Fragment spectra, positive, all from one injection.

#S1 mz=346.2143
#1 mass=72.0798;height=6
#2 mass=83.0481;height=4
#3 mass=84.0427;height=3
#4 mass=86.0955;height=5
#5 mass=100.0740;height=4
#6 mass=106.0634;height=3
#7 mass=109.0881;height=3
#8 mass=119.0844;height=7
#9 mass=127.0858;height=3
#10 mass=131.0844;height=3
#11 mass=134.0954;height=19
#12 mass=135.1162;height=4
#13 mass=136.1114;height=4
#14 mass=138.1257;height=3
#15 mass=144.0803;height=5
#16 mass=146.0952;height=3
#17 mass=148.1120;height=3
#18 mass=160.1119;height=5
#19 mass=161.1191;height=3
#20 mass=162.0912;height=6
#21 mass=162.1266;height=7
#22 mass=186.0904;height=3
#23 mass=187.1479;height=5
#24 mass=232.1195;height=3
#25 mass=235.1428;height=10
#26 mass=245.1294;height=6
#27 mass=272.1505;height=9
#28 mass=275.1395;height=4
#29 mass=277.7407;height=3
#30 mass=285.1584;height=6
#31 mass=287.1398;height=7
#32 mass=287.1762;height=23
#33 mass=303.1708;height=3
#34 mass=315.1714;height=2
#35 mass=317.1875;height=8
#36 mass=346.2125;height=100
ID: Low-mass fragments fit 162.1266 C11H16N+, 160.1119 C11H14N+, 148.1120 C10H14N+, 146.0952 C10H12N+, 144.0803 C10H10N+, 136.1114 C9H14N+, 135.1162 C10H15+, 134.0954 C9H12N+, 131.0844 C10H11+, 119.0844 C9H11+, 86.0955 C5H12N+, 72.0798 C4H10N+. Commonly read as 86.0955 (leucine or isoleucine immonium), though other structures fit. Retention time: 2.4 min.

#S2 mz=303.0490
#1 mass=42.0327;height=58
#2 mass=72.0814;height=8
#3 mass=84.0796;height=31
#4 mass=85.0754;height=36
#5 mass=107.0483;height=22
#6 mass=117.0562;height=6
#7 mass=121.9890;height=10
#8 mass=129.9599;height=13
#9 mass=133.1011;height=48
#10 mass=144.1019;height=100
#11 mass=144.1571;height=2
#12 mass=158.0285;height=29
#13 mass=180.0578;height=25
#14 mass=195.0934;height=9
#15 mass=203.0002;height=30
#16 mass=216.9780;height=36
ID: Formula candidates: C11H15N2O4S2+, score 0.31. Low-mass fragments fit 85.0754 C4H9N2+, 84.0796 C5H10N+, 72.0814 C4H10N+, 42.0327 C2H4N+. Commonly read as 84.0796 (lysine or pipecolate immonium), though other structures fit. Retention time: 2.6 min.

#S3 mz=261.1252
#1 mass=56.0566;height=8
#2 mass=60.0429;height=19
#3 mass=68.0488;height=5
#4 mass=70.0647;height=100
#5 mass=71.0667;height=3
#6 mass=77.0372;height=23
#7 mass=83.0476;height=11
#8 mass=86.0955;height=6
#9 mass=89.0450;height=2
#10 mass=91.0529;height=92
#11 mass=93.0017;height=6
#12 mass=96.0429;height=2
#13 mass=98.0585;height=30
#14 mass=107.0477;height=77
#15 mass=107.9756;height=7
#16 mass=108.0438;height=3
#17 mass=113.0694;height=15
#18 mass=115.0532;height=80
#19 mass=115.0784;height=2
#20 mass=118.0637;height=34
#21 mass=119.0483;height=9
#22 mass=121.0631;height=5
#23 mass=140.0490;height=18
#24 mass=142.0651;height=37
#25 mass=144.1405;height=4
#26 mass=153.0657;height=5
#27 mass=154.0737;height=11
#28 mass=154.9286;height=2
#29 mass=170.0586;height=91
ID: [M+H]+ of C14H16N2O3; probably cyclo(tyrosyl-prolyl), O=C1NC(Cc2ccc(O)cc2)C(=O)N2CCCC12 or a near isomer. Likely class: Carboxylic acids and derivatives. Retention time: 2.4 min.
Possible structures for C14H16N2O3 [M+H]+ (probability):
- cyclo(tyrosyl-prolyl), O=C1NC(Cc2ccc(O)cc2)C(=O)N2CCCC12 0.78
- cyclo(-L-Phe-D-6-Hyp), O=C1C(Cc2ccccc2)N=C(O)C2(O)CCCN12 0.09
- none of these 0.13
Assigned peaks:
- 68.0488: C4H6N+
- 70.0647: C4H8N+
- 77.0372: C6H5+
- 83.0476: C5H7O+
- 86.0955: C5H12N+
- 91.0529: C7H7+
- 98.0585: C5H8NO+
- 107.0477: C7H7O+
- 113.0694: C5H9N2O+
- 115.0532: C9H7+
- 118.0637: C8H8N+
- 119.0483: C8H7O+
- 121.0631: C8H9O+
- 140.0490: C10H6N+
- 142.0651: C10H8N+
- 153.0657: C7H9N2O2+
- 154.0737: C7H10N2O2+•
- 170.0586: C11H8NO+ loss of C3H9NO2

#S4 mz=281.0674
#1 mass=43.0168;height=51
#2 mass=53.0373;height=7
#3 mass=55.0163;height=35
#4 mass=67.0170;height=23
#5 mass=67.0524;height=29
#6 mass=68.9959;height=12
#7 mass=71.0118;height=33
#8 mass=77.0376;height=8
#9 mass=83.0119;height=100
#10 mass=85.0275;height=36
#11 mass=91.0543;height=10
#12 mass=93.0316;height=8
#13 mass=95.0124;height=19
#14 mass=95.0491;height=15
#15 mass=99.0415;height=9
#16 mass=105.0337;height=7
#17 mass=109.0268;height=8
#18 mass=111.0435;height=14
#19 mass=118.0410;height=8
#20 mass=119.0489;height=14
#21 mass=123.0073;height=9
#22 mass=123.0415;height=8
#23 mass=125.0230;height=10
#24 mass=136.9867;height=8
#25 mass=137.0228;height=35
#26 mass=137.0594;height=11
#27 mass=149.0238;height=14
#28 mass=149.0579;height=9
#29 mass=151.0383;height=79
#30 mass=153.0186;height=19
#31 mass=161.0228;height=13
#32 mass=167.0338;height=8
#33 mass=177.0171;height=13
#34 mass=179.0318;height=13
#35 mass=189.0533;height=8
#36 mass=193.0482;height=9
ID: Likely formula C13H12O7 ([M+H]+, ion C13H13O7+). Retention time: 2.5 min.
Assigned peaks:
- 43.0168: C2H3O+
- 53.0373: C4H5+
- 67.0170: C4H3O+
- 68.9959: C3HO2+
- 71.0118: C3H3O2+
- 77.0376: C6H5+
- 83.0119: C4H3O2+
- 85.0275: C4H5O2+
- 91.0543: C7H7+
- 95.0124: C5H3O2+
- 95.0491: C6H7O+
- 105.0337: C7H5O+
- 109.0268: C6H5O2+
- 111.0435: C6H7O2+
- 119.0489: C8H7O+
- 125.0230: C6H5O3+
- 137.0228: C7H5O3+
- 137.0594: C8H9O2+
- 149.0579: C9H9O2+
- 151.0383: C8H7O3+
- 161.0228: C9H5O3+
- 167.0338: C8H7O4+
- 177.0171: C9H5O4+
- 179.0318: C9H7O4+
- 189.0533: C11H9O3+ loss of C2H4O4
- 193.0482: C10H9O4+ loss of C3H4O3

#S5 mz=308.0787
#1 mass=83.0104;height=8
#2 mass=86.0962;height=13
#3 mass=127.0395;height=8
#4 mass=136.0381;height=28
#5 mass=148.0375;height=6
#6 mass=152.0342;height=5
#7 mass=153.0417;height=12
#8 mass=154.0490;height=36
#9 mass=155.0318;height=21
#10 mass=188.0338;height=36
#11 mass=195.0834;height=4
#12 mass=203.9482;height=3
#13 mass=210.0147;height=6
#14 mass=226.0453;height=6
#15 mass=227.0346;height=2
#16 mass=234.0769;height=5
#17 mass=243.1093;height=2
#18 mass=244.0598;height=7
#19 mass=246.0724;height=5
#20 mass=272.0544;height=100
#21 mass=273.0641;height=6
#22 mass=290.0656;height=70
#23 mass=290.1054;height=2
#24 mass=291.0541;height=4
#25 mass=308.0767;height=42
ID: Likely formula C14H13NO7 ([M+H]+, ion C14H14NO7+). Retention time: 2.6 min.
Assigned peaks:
- 136.0381: C7H6NO2+
- 148.0375: C8H6NO2+
- 152.0342: C7H6NO3+
- 153.0417: C7H7NO3+•
- 154.0490: C7H8NO3+
- 155.0318: C7H7O4+
- 188.0338: C10H6NO3+
- 244.0598: C13H10NO4+ loss of CH2O2 + H2O
- 272.0544: C14H10NO5+ loss of 2 H2O
- 290.0656: C14H12NO6+ loss of H2O
- 308.0767: precursor

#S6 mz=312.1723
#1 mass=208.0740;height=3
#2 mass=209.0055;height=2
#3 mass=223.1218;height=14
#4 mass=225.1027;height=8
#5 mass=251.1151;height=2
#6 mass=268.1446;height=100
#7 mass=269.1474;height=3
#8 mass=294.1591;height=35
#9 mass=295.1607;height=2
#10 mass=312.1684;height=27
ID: Ion formula C18H22N3O2+; adduct and structure open. Retention time: 2.4 min.

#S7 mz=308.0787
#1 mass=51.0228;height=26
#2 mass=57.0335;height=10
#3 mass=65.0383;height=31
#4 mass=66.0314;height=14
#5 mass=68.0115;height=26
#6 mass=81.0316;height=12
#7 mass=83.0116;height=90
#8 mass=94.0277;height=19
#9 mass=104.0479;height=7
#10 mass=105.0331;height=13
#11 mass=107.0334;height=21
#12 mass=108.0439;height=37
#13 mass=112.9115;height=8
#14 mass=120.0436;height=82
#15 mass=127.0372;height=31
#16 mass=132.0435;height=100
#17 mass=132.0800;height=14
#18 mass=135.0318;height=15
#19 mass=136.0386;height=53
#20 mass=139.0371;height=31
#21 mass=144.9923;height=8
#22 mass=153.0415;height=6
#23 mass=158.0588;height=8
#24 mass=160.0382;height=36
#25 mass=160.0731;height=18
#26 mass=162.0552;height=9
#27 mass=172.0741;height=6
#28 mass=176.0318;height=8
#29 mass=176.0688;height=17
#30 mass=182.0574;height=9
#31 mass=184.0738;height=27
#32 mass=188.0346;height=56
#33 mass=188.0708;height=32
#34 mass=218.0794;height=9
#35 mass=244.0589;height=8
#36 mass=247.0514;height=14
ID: Tentative composition C14H14NO7+. Retention time: 2.6 min.
Possible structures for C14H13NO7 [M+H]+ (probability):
- CC1(C)OC(=O)C(=CNc2cccc(O)c2C(=O)O)C(=O)O1 0.05
- CC1(C)OC(=O)C(=CNc2ccc(C(=O)O)c(O)c2)C(=O)O1 0.04
- CC1(C)OC(=O)C(=CNc2ccc(O)cc2C(=O)O)C(=O)O1 0.03
- none of these 0.88
Assigned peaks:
- 51.0228: C4H3+
- 57.0335: C3H5O+
- 65.0383: C5H5+
- 83.0116: C4H3O2+
- 94.0277: C5H4NO+
- 104.0479: C7H6N+
- 105.0331: C7H5O+
- 107.0334: C3H7O4+
- 108.0439: C6H6NO+
- 120.0436: C7H6NO+
- 127.0372: C6H7O3+
- 132.0435: C8H6NO+
- 132.0800: C9H10N+
- 136.0386: C7H6NO2+
- 139.0371: C7H7O3+
- 158.0588: C10H8NO+
- 160.0382: C9H6NO2+
- 172.0741: C11H10NO+
- 176.0688: C10H10NO2+
- 184.0738: C12H10NO+
- 218.0794: C12H12NO3+ loss of C2H2O4
- 244.0589: C13H10NO4+ loss of CH2O2 + H2O

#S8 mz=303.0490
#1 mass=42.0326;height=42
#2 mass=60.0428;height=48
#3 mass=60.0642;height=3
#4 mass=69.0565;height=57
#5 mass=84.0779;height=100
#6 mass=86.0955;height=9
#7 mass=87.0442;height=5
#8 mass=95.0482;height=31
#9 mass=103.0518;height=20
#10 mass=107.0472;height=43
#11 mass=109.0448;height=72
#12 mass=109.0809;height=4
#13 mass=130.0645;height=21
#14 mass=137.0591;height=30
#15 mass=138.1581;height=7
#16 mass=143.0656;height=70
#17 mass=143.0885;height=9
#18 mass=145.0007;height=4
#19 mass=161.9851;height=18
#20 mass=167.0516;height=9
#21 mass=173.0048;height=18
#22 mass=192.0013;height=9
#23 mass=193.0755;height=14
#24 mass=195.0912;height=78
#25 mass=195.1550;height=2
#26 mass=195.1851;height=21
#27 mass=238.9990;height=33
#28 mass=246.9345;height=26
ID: Tentative composition C13H12NaO7+. This ion alone may not settle the call. Much of the strong signal is not assigned to this ion. Retention time: 2.5 min.

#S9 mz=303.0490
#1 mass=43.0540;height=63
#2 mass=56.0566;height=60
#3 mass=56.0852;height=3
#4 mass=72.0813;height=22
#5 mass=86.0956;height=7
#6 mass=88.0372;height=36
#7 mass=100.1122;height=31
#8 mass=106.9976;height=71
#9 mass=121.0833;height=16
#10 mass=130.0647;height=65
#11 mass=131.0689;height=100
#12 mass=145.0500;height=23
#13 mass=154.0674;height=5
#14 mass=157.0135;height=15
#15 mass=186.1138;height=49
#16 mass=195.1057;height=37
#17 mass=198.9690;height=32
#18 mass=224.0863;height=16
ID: Tentative composition C13H12NaO7+. This ion alone may not settle the call. Much of the strong signal is not assigned to this ion. Retention time: 2.6 min.

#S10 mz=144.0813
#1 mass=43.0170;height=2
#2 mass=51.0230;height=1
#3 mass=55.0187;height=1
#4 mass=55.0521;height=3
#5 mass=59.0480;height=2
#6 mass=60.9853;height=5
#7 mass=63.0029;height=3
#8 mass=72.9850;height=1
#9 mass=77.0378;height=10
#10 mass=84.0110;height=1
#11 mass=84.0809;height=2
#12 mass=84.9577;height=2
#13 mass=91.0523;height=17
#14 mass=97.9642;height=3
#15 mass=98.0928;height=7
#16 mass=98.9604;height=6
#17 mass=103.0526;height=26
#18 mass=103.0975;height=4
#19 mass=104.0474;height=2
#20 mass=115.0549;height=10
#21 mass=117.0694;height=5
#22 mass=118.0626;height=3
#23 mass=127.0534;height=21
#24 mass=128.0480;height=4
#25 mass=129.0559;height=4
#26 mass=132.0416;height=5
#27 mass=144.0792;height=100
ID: Ion formula C10H10N+; adduct and structure open. A better scan would help confirm this. Retention time: 2.5 min.

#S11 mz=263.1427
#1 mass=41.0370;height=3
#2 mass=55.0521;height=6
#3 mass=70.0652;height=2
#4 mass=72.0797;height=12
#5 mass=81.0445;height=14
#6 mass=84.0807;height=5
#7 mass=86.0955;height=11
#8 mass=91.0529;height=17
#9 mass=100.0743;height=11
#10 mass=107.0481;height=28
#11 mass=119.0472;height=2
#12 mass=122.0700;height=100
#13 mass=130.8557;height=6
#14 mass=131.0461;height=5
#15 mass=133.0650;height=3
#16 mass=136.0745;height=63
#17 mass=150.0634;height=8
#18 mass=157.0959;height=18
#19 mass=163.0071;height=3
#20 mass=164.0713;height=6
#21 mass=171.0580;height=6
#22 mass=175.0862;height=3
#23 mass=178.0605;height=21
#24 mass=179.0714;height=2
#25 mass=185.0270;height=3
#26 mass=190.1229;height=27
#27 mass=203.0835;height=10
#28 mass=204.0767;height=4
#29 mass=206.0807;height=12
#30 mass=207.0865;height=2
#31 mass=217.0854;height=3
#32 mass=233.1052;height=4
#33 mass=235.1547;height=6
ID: Low-mass fragments fit 91.0529 C7H7+, 86.0955 C5H12N+, 72.0797 C4H10N+. Commonly read as 91.0529 (benzyl or tropylium), though other structures fit. Retention time: 2.4 min.

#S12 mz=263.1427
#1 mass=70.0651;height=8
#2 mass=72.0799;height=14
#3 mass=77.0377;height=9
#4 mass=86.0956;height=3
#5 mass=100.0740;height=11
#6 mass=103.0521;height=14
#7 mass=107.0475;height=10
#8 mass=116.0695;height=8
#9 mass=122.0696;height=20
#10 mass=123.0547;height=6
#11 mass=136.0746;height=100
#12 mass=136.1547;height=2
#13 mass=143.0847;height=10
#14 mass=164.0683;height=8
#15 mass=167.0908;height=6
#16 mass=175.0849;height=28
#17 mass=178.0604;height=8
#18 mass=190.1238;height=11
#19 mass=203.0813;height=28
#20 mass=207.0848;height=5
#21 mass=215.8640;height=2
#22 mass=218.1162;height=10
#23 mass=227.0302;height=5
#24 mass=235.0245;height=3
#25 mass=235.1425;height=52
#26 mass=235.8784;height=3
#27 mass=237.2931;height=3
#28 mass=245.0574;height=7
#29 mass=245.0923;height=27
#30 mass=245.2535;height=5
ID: Low-mass fragments fit 143.0847 C11H11+, 116.0695 C5H10NO2+, 77.0377 C6H5+, 72.0799 C4H10N+, 70.0651 C4H8N+. Retention time: 2.4 min.

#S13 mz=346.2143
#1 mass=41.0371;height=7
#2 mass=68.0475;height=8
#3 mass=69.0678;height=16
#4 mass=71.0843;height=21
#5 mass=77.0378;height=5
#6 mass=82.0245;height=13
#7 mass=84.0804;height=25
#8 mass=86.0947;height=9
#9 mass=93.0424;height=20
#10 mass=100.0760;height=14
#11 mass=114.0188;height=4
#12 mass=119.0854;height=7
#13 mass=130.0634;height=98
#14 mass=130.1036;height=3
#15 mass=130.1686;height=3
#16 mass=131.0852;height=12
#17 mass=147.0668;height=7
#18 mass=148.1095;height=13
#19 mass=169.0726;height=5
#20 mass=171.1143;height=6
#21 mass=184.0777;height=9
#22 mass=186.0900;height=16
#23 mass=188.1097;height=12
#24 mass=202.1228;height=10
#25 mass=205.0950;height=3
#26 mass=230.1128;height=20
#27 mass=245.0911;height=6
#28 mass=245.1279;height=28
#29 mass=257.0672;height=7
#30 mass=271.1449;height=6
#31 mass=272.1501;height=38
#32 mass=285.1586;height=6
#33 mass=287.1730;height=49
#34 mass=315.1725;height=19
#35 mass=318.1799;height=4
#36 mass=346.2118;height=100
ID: Formula candidates: C19H28N3O3+, score 0.38. Low-mass fragments fit 131.0852 C10H11+, 119.0854 C9H11+, 100.0760 C5H10NO+, 84.0804 C5H10N+, 71.0843 C5H11+. Commonly read as 84.0804 (lysine or pipecolate immonium), though other structures fit. Retention time: 2.5 min.

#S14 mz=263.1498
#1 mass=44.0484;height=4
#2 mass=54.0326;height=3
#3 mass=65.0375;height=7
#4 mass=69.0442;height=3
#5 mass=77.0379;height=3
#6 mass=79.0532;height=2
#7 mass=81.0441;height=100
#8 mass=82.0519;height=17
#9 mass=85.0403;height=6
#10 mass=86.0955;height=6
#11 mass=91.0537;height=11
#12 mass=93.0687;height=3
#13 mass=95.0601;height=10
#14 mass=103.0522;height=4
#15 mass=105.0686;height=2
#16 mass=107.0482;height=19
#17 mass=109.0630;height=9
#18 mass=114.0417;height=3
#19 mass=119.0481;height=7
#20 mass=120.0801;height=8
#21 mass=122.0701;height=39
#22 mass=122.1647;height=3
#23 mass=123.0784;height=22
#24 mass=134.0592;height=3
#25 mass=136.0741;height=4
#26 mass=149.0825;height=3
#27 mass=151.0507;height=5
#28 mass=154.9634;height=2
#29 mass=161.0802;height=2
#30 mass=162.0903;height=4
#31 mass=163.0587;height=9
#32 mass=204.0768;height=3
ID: Low-mass fragments fit 122.0701 C6H8N3+, 120.0801 C8H10N+, 95.0601 C5H7N2+, 91.0537 C7H7+, 86.0955 C5H12N+, 81.0441 C4H5N2+, 65.0375 C5H5+. Retention time: 2.5 min.

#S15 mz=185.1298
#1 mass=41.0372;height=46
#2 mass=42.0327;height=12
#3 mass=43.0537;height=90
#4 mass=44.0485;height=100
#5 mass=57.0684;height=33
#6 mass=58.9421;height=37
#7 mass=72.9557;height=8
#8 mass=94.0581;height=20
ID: Likely formula C9H16N2O2 ([M+H]+, ion C9H17N2O2+). Likely class: Carboxylic acids and derivatives. A better scan would help confirm this. Retention time: 2.5 min.
Possible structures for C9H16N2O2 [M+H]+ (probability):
- 3-methyl-6-(2-methylpropyl)piperazine-2,5-dione, CC(C)CC1NC(=O)C(C)NC1=O 0.39
- none of these 0.61
Assigned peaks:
- 42.0327: C2H4N+
- 43.0537: C3H7+
- 44.0485: C2H6N+

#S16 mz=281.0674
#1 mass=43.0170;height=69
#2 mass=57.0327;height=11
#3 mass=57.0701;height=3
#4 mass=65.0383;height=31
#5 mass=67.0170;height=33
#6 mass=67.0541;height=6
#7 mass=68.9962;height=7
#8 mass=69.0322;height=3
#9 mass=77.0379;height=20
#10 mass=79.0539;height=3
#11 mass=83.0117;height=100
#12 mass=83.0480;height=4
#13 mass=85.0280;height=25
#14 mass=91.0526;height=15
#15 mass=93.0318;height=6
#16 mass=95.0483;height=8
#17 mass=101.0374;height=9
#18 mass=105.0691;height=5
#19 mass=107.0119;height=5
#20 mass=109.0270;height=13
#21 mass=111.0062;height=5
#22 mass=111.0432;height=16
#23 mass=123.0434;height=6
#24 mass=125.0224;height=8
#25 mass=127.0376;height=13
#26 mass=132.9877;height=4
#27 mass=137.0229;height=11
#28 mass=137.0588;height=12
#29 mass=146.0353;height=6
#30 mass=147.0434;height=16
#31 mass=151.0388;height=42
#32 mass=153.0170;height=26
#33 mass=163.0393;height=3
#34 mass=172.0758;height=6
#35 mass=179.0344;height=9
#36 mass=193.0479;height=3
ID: Likely formula C13H12O7 ([M+H]+, ion C13H13O7+). Retention time: 2.6 min.
Assigned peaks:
- 43.0170: C2H3O+
- 57.0327: C3H5O+
- 65.0383: C5H5+
- 67.0170: C4H3O+
- 67.0541: C5H7+
- 68.9962: C3HO2+
- 77.0379: C6H5+
- 83.0117: C4H3O2+
- 85.0280: C4H5O2+
- 91.0526: C7H7+
- 93.0318: C6H5O+
- 95.0483: C6H7O+
- 101.0374: C8H5+
- 105.0691: C8H9+
- 109.0270: C6H5O2+
- 111.0062: C5H3O3+
- 111.0432: C6H7O2+
- 123.0434: C7H7O2+
- 125.0224: C6H5O3+
- 127.0376: C6H7O3+
- 137.0229: C7H5O3+
- 137.0588: C8H9O2+
- 147.0434: C9H7O2+
- 151.0388: C8H7O3+
- 153.0170: C7H5O4+

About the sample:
Source: Aspergillus parvulus
Mass spectrometer: 6545 Q-TOF LC/MS
This injection: medium: malt extract autolysate agar (Oxoid); setting: agar plate screening; strain: IBT 22039
Title: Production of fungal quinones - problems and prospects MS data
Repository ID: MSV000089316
